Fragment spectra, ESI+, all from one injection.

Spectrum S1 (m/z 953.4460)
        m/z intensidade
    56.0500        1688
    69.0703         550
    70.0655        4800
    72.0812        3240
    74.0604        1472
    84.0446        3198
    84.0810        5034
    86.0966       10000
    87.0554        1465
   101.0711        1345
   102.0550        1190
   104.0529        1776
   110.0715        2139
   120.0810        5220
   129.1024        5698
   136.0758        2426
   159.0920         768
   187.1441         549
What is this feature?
No annotation. Observed at 2.1 min.

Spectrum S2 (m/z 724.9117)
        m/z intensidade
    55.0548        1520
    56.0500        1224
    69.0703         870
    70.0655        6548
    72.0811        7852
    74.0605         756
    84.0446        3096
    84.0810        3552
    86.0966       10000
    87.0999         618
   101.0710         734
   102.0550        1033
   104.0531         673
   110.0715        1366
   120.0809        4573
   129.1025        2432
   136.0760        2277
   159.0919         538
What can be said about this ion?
Not annotated. Observed at 2.1 min.

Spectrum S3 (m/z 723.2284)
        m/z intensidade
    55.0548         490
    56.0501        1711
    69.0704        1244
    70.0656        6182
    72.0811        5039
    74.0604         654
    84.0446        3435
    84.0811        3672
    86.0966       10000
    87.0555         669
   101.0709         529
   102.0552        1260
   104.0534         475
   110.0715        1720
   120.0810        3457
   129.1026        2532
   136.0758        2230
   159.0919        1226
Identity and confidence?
No confident match or formula. Observed at 2.1 min.

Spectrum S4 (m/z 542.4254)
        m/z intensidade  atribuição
    57.0704         826     C4H9+
    69.9762         538
    71.0862        1033    C5H11+
    85.1013        1015    C6H13+
    87.0440         655   C4H7O2+
    89.0597       10000   C4H9O2+
   133.0861        6733  C6H13O3+
   139.9370         647
   177.1121         936  C8H17O4+
   184.8907         721
   261.2363         689
   289.3292         787
   421.3803         636
What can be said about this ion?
[M+NH4]+ of C27H56O9; a weak lead is CCCCCCCCCCCOCCOCCOCCOCCOCCOCCOCCOCCO or something close to it. Likely class: Organooxygen compounds. Confidence 0.58. Observed at 2.6 min.
Possible structures for C27H56O9 [M+NH4]+ (probability): 58% CCCCCCCCCCCOCCOCCOCCOCCOCCOCCOCCOCCO | 42% none of these

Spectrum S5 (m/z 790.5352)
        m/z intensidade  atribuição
    56.0532         518
    57.0704         722     C4H9+
    63.0701         516
    64.0190         557    C4H2N+
    81.0698         605     C6H9+
    85.1011         635    C6H13+
    86.0967         880   C5H12N+
    89.0599        1104
    93.0701         720     C7H9+
   120.9663        4497
   164.0080        4412 C2H8NNaO4P+
   184.0734       10000
   185.0771        1205
   241.8364         862
   380.9653         712
   409.3020         634
Which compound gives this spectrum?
Tentative composition C43H78NNaO8P+. Confidence 0.77. Observed at 2.7 min.
